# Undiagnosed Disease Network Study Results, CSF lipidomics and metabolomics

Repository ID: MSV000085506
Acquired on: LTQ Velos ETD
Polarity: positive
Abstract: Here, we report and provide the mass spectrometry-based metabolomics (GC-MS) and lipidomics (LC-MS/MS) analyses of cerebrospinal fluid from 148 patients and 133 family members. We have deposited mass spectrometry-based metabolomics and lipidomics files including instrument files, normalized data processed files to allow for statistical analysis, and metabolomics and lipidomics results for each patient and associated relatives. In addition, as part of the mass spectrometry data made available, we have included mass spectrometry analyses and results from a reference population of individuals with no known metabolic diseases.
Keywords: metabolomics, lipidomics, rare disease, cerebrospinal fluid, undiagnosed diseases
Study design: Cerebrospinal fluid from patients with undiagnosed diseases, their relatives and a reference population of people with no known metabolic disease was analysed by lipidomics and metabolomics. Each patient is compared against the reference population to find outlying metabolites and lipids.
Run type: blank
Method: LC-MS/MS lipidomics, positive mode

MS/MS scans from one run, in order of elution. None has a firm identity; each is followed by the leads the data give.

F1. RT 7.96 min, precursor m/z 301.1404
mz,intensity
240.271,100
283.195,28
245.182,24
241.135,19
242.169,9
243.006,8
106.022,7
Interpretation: The ion is C16H22NaO4+. Another ion of the same compound would help confirm this.

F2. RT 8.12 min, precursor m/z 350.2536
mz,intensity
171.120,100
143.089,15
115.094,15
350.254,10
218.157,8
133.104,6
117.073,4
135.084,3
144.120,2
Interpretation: Ranked ion formulas (unconfirmed): C21H36NOS+, score 0.34.

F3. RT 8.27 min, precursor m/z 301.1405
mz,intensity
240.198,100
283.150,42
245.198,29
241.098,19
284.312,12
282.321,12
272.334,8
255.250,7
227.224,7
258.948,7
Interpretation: The ion is C16H22NaO4+. Another ion of the same compound would help confirm this.

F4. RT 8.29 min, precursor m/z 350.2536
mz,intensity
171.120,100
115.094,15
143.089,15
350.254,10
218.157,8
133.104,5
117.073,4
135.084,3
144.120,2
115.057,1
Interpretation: Ranked ion formulas (unconfirmed): C21H36NOS+, score 0.36.

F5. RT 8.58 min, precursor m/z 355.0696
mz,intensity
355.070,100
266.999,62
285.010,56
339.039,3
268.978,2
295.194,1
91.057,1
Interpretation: Likely siloxane background ion.

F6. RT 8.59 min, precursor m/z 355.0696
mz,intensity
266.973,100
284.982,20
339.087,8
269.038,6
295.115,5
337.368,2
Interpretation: Likely siloxane background ion. A better scan would help confirm this.

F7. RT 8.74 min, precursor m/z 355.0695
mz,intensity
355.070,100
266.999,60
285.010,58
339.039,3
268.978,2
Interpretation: Likely siloxane background ion.

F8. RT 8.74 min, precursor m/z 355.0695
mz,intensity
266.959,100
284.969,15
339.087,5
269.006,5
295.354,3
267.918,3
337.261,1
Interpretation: Likely siloxane background ion. A better scan would help confirm this.

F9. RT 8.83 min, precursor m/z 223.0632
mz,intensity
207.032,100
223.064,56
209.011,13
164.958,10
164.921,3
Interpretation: Likely siloxane background ion.

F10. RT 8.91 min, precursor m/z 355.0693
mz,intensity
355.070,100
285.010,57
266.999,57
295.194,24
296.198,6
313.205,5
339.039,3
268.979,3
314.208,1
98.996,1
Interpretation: Likely siloxane background ion.

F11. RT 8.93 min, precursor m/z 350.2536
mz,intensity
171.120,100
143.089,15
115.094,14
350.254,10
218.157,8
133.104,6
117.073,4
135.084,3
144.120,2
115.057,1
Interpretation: Ranked ion formulas (unconfirmed): C21H36NOS+, score 0.40.

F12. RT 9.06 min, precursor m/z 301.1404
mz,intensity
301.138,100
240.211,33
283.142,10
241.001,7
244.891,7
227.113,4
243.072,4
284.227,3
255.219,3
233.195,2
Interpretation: The ion is C16H22NaO4+. Another ion of the same compound would help confirm this.

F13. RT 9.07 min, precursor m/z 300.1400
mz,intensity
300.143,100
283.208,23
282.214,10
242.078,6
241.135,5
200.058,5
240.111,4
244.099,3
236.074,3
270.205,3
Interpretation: Unassigned.

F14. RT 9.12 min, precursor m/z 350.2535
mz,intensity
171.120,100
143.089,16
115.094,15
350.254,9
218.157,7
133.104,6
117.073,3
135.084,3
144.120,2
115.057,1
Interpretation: Ranked ion formulas (unconfirmed): C21H36NOS+, score 0.40.

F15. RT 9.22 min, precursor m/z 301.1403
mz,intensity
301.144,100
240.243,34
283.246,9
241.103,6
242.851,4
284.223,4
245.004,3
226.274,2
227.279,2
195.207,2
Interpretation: The ion is C16H22NaO4+. Another ion of the same compound would help confirm this.
